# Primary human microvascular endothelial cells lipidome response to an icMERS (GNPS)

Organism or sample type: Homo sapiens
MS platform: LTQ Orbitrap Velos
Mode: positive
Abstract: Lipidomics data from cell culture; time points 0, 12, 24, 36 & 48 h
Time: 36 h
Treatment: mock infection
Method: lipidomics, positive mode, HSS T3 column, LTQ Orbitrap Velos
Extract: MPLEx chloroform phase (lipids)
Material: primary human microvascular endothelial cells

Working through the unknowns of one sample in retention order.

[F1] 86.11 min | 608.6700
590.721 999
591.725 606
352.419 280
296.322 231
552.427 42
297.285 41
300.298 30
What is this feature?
Reads as inorganic or metal-containing ion. This scan alone may not settle the call.

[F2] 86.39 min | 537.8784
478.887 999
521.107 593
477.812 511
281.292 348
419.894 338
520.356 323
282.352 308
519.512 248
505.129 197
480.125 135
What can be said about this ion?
Reads as inorganic or metal-containing ion. This scan alone may not settle the call.

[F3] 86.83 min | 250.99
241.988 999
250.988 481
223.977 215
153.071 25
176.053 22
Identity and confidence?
Reads as inorganic or metal-containing ion.
